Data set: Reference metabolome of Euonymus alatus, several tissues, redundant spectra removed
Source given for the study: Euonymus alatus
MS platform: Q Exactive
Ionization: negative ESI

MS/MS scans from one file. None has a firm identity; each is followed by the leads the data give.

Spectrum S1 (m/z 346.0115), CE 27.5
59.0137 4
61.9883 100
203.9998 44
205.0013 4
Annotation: Formula: undetermined. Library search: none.

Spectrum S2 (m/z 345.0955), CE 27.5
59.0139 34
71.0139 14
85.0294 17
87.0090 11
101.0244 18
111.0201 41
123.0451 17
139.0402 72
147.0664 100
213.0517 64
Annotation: By mass alone: 139.0402 C7H7O3-, 111.0201 C4H3N2O2-, 101.0244 C4H5O3-, 87.0090 C3H3O3-, 85.0294 C4H5O2-, 71.0139 C3H3O2-, 59.0139 C2H3O2-. Formula candidates: C14H13N6O5- (97% of fragment height). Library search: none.

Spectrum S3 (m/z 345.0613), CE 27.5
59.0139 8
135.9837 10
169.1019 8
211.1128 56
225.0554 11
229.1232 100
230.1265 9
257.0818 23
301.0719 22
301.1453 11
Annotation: Best ion formula, uncertain: C17H13O8-. Some main peaks are unassigned, so the spectrum may be mixed.

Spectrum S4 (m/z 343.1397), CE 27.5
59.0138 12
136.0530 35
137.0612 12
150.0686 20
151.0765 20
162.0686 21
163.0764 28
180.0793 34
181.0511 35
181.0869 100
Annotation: [M-H]- of C16H24O8; a weak lead is Cc1cc(OC2OC(CO)C(O)C(O)C2O)c(C(C)CO)cc1O or something close to it.
Chance of each structure for C16H24O8 [M-H]-: Cc1cc(OC2OC(CO)C(O)C(O)C2O)c(C(C)CO)cc1O 0.26; something else 0.74
Fragment ions: m/z 59.0138 C2H3O2-; m/z 136.0530 C8H8O2-•; m/z 137.0612 C8H9O2-; m/z 150.0686 C9H10O2-•; m/z 151.0765 C9H11O2-; m/z 162.0686 C10H10O2-•; m/z 163.0764 C10H11O2-; m/z 180.0793 C10H12O3-•; m/z 181.0511 C9H9O4-; m/z 181.0869 C10H13O3-

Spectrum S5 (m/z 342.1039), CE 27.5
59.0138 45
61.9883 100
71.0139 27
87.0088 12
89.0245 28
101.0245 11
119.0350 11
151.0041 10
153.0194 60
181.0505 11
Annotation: By mass alone: 101.0245 C4H5O3-, 89.0245 C3H5O3-, 87.0088 C3H3O3-, 71.0139 C3H3O2-, 59.0138 C2H3O2-. Often a marker: 89.0245 (lactate); isomers are possible. Formula: undetermined. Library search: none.

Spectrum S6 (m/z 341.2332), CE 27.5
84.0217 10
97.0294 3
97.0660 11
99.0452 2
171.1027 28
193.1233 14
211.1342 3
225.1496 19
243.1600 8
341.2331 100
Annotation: A weak lead: FA 18:2;O3 methyl ester, C19H34O5, [M-H]-.
Fragment ions: m/z 97.0294 C5H5O2-; m/z 97.0660 C6H9O-; m/z 99.0452 C5H7O2-; m/z 171.1027 C9H15O3-; m/z 193.1233 C12H17O2-; m/z 211.1342 C12H19O3-; m/z 225.1496 C13H21O3-; m/z 243.1600 C13H23O4-; m/z 341.2331 precursor

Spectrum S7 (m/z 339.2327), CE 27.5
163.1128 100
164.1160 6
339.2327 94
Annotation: [M-H]- of C23H32O2, probably 2,2`-Methylenebis(6-tert-butyl-p-cresol), Cc1cc(Cc2cc(C)cc(C(C)(C)C)c2O)c(O)c(C(C)(C)C)c1. Likely class: Benzene and substituted derivatives.
Chance of each structure for C23H32O2 [M-H]-: 2,2`-Methylenebis(6-tert-butyl-p-cresol), Cc1cc(Cc2cc(C)cc(C(C)(C)C)c2O)c(O)c(C(C)(C)C)c1 0.88; something else 0.12
Fragment ions: m/z 163.1128 C11H15O- from *c1cc(C)cc(C(C)(C)C)c1O; m/z 339.2327 precursor

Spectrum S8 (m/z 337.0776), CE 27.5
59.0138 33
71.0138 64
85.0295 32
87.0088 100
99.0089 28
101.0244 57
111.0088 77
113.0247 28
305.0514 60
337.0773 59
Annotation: [M-H]- of C12H18O11; a weak lead is ascorbyl glucoside, O=C1OC(C(O)CO)C(O)=C1OC1OC(CO)C(O)C(O)C1O or something close to it.
Chance of each structure for C12H18O11 [M-H]-: ascorbyl glucoside, O=C1OC(C(O)CO)C(O)=C1OC1OC(CO)C(O)C(O)C1O 0.17; O=C1OC(C(O)CO)C(O)=C1OC1C(CO)OC(O)C(O)C1O 0.04; O=C1OC(C(O)CO)C(O)=C1OC1(CO)OC(CO)C(O)C1O 0.03; something else 0.76
Fragment ions: m/z 59.0138 C2H3O2-; m/z 71.0138 C3H3O2-; m/z 85.0295 C4H5O2-; m/z 87.0088 C3H3O3-; m/z 99.0089 C4H3O3-; m/z 101.0244 C4H5O3-; m/z 111.0088 C5H3O3-; m/z 113.0247 C5H5O3-; m/z 305.0514 C11H13O10-; m/z 337.0773 precursor

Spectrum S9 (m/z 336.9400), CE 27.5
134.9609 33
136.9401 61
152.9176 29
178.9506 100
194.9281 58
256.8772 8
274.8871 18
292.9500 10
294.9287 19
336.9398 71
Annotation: Reads as inorganic or metal-containing ion.

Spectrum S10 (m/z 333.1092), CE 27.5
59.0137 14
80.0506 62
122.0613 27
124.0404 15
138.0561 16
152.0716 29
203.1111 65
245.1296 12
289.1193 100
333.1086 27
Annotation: Best ion formula, uncertain: C16H17N2O6-.
Fragment ions: m/z 59.0137 C2H3O2-; m/z 80.0506 C5H6N-; m/z 122.0613 C7H8NO-; m/z 124.0404 C6H6NO2-; m/z 138.0561 C7H8NO2-; m/z 152.0716 C8H10NO2-; m/z 245.1296 C14H17N2O2-; m/z 289.1193 C15H17N2O4-; m/z 333.1086 precursor

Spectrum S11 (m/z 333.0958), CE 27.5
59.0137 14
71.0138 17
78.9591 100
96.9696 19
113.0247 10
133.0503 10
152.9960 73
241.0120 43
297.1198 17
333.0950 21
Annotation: Formula candidates: C10H22O10P- (69% of fragment height). Assuming C10H22O10P-: fragments: 152.9960 C3H6O5P-, 133.0503 C5H9O4-, 113.0247 C5H5O3-, 96.9696 H2O4P-, 78.9591 O3P-, 71.0138 C3H3O2-, 59.0137 C2H3O2-. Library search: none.

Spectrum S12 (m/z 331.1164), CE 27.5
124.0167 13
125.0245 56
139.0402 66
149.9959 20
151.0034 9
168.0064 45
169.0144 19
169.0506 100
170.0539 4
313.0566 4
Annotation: By mass alone: 139.0402 C7H7O3-, 125.0245 C6H5O3-. Formula: undetermined. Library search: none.

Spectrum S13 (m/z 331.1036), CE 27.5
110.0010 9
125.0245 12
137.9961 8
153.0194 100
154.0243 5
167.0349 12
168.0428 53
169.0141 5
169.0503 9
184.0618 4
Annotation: [M-H]- of C14H20O9; a weak lead is Koaburaside, COc1cc(OC2OC(CO)C(O)C(O)C2O)cc(OC)c1O or something close to it. Likely class: Organooxygen compounds.
Chance of each structure for C14H20O9 [M-H]-: Koaburaside, COc1cc(OC2OC(CO)C(O)C(O)C2O)cc(OC)c1O 0.41; Leonuriside A, COc1cc(O)cc(OC)c1OC1OC(CO)C(O)C(O)C1O 0.07; something else 0.52
Fragment ions: m/z 125.0245 C6H5O3-; m/z 153.0194 C7H5O4-; m/z 167.0349 C8H7O4-; m/z 168.0428 C8H8O4-•; m/z 169.0141 C7H5O5-; m/z 169.0503 C8H9O4-

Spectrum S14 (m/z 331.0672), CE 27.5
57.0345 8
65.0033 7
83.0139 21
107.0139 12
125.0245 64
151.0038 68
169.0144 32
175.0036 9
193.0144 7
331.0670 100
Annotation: [M-H]- of C13H16O10; a weak lead is O=C(O)c1c(O)cc(OC2OC(CO)C(O)C(O)C2O)cc1O or something close to it.
Chance of each structure for C13H16O10 [M-H]-: O=C(O)c1c(O)cc(OC2OC(CO)C(O)C(O)C2O)cc1O 0.18; O=C(O)c1c(O)cc(O)cc1OC1OC(CO)C(O)C(O)C1O 0.05; something else 0.77
Fragment ions: m/z 57.0345 C3H5O-; m/z 65.0033 C4HO-; m/z 83.0139 C4H3O2-; m/z 125.0245 C6H5O3-; m/z 169.0144 C7H5O5-; m/z 193.0144 C9H5O5-; m/z 331.0670 precursor

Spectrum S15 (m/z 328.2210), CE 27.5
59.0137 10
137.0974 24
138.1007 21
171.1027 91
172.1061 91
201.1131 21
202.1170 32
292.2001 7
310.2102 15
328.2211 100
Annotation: Neutral losses: H2O to 310.2102. By mass alone: 59.0137 C2H3O2-. Formula: undetermined. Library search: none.

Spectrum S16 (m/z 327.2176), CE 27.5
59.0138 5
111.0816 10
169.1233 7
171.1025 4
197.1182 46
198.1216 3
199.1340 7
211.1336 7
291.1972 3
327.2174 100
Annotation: C18H31O5-; most likely C18H32O5 as [M-H]-. No structure assigned. Likely class: Fatty Acyls.
Fragment ions: m/z 59.0138 C2H3O2-; m/z 111.0816 C7H11O-; m/z 169.1233 C10H17O2-; m/z 171.1025 C9H15O3-; m/z 197.1182 C11H17O3-; m/z 199.1340 C11H19O3-; m/z 211.1336 C12H19O3-; m/z 291.1972 C18H27O3-; m/z 327.2174 precursor

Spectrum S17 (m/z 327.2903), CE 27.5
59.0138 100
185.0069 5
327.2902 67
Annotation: A weak lead: FA 20:0;O, C20H40O3, [M-H]-.
Fragment ions: m/z 59.0138 C2H3O2-; m/z 327.2902 precursor

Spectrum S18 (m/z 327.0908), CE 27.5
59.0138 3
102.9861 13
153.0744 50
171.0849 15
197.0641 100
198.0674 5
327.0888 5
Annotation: Formula candidates: C15H19O6S- (92% of fragment height). Top candidate: [M-H]- of C15H20O6S. Assuming C15H19O6S-: peaks explained: 197.0641 C10H13O2S-, 171.0849 C9H15OS-, 153.0744 C9H13S-, 102.9861 C3H3O2S-. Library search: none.

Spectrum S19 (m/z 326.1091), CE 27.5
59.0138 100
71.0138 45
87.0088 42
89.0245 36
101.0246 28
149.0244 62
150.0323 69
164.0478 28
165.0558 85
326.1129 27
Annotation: By mass alone: 101.0246 C4H5O3-, 89.0245 C3H5O3-, 87.0088 C3H3O3-, 71.0138 C3H3O2-, 59.0138 C2H3O2-. Often a marker: 89.0245 (lactate); isomers are possible. Formula: undetermined. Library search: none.

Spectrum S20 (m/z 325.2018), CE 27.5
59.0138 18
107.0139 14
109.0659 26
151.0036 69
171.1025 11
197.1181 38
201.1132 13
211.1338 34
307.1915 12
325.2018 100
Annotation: A weak lead: FA 18:3;O3, C18H30O5, [M-H]-.
Fragment ions: m/z 59.0138 C2H3O2-; m/z 109.0659 C7H9O-; m/z 171.1025 C9H15O3-; m/z 197.1181 C11H17O3-; m/z 201.1132 C10H17O4-; m/z 211.1338 C12H19O3-; m/z 307.1915 C18H27O4-; m/z 325.2018 precursor

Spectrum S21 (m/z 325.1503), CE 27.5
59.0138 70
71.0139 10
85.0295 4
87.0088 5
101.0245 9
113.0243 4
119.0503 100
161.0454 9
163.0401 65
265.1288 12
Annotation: C13H25O9-; most likely C11H22O7 as [M+CH3COO]-. No structure assigned.
Fragment ions: m/z 59.0138 C2H3O2-; m/z 71.0139 C3H3O2-; m/z 85.0295 C4H5O2-; m/z 87.0088 C3H3O3-; m/z 101.0245 C4H5O3-; m/z 113.0243 C5H5O3-; m/z 119.0503 C8H7O-; m/z 161.0454 C6H9O5-; m/z 163.0401 C9H7O3-

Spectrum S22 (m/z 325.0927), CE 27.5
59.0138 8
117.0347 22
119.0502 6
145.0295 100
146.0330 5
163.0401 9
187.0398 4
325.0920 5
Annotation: [M-H]- of C15H18O8; a weak lead is O=C(C=Cc1ccc(O)cc1)OC1C(O)OC(CO)C(O)C1O or something close to it. Likely class: Cinnamic acids and derivatives.
Chance of each structure for C15H18O8 [M-H]-: O=C(C=Cc1ccc(O)cc1)OC1C(O)OC(CO)C(O)C1O 0.22; O=C(C=Cc1ccc(O)cc1)OC1C(CO)OC(O)C(O)C1O 0.03; something else 0.75
Fragment ions: m/z 59.0138 C2H3O2-; m/z 117.0347 C8H5O-; m/z 119.0502 C8H7O-; m/z 145.0295 C9H5O2-; m/z 163.0401 C9H7O3-; m/z 187.0398 C11H7O3-; m/z 325.0920 precursor

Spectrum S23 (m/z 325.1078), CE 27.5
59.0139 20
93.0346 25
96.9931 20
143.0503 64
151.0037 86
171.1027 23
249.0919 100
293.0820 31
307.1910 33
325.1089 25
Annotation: C19H17O5-; most likely C19H18O5 as [M-H]-. No structure assigned.
Fragment ions: m/z 59.0139 C2H3O2-; m/z 93.0346 C6H5O-; m/z 96.9931 C4HO3-; m/z 143.0503 C10H7O-; m/z 249.0919 C17H13O2-; m/z 293.0820 C18H13O4-; m/z 325.1089 precursor

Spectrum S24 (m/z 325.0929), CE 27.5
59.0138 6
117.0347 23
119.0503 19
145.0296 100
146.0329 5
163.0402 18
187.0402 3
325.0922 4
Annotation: [M-H]- of C15H18O8; a weak lead is O=C(C=Cc1ccc(O)cc1)OC1C(O)OC(CO)C(O)C1O or something close to it. Likely class: Cinnamic acids and derivatives.
Chance of each structure for C15H18O8 [M-H]-: O=C(C=Cc1ccc(O)cc1)OC1C(O)OC(CO)C(O)C1O 0.22; O=C(C=Cc1ccc(O)cc1)OC1C(CO)OC(O)C(O)C1O 0.03; something else 0.75
Fragment ions: m/z 59.0138 C2H3O2-; m/z 117.0347 C8H5O-; m/z 119.0503 C8H7O-; m/z 145.0296 C9H5O2-; m/z 163.0402 C9H7O3-; m/z 325.0922 precursor

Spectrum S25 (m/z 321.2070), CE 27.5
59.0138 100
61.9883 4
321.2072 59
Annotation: Best ion formula, uncertain: C19H29O4-.
Fragment ions: m/z 59.0138 C2H3O2-; m/z 321.2072 precursor

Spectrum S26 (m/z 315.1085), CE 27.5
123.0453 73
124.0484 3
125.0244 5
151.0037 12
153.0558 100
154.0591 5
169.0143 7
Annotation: [M-H]- of C14H20O8; a weak lead is Cimidahurinine, OCCc1ccc(O)c(OC2OC(CO)C(O)C(O)C2O)c1 or something close to it. Likely class: Organooxygen compounds.
Chance of each structure for C14H20O8 [M-H]-: 2-Hydroxy-4-(2-hydroxyethyl)phenyl-beta-D-glucopyranoside, OCCc1ccc(OC2OC(CO)C(O)C(O)C2O)c(O)c1 0.10; Cimidahurinine, OCCc1ccc(O)c(OC2OC(CO)C(O)C(O)C2O)c1 0.05; something else 0.85
Fragment ions: m/z 123.0453 C7H7O2-; m/z 125.0244 C6H5O3-; m/z 153.0558 C8H9O3-; m/z 169.0143 C7H5O5-

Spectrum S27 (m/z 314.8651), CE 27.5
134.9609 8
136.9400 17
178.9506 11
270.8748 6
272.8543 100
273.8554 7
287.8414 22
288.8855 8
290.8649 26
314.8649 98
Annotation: Reads as inorganic or metal-containing ion.

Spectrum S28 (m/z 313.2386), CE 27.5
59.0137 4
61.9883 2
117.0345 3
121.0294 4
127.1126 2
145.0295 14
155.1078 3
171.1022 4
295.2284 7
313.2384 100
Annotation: Composition C18H33O4-; not identified further.
Fragment ions: m/z 59.0137 C2H3O2-; m/z 117.0345 C8H5O-; m/z 121.0294 C7H5O2-; m/z 127.1126 C8H15O-; m/z 155.1078 C9H15O2-; m/z 171.1022 C9H15O3-; m/z 295.2284 C18H31O3-; m/z 313.2384 precursor

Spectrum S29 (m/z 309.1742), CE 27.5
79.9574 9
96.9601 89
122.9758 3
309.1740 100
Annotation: [M-H]- of C14H30O5S; probably C12-ae1s (tentative), CCCCCCCCCCCCOCCOS(=O)(=O)O or a near isomer. Likely class: Organic sulfuric acids and derivatives.
Chance of each structure for C14H30O5S [M-H]-: C12-ae1s (tentative), CCCCCCCCCCCCOCCOS(=O)(=O)O 0.81; something else 0.19
Fragment ions: m/z 96.9601 HO4S-; m/z 309.1740 precursor

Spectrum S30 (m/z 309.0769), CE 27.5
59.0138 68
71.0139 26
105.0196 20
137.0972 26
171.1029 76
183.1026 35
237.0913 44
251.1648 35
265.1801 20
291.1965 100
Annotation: By mass alone: 171.1029 C9H15O3-, 105.0196 C3H5O4-, 71.0139 C3H3O2-, 59.0138 C2H3O2-. Formula: undetermined. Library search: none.

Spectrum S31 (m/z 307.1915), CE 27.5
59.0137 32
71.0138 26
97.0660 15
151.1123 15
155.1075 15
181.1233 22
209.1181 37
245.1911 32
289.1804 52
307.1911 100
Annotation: Composition C18H27O4-; not identified further.
Fragment ions: m/z 59.0137 C2H3O2-; m/z 71.0138 C3H3O2-; m/z 97.0660 C6H9O-; m/z 155.1075 C9H15O2-; m/z 181.1233 C11H17O2-; m/z 209.1181 C12H17O3-; m/z 245.1911 C17H25O-; m/z 307.1911 precursor

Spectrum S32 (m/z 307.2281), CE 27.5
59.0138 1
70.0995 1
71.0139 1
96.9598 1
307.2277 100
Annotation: Composition C19H31O3-; not identified further.

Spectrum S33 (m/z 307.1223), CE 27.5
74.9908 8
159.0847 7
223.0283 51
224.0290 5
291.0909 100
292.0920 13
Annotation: Formula candidates: C13H23O6S- (72% of fragment height); C16H20ClN2O2- (51% of fragment height). Top candidate: [M-H]- of C13H24O6S. Assuming C13H23O6S-: fragments: 291.0909 C12H19O6S-, 223.0283 C7H11O6S-, 159.0847 C8H15OS-, 74.9908 C2H3OS-. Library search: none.

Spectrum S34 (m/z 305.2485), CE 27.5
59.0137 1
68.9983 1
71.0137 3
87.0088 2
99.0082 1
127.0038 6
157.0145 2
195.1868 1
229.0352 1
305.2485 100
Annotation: Best ion formula, uncertain: C20H33O2-.
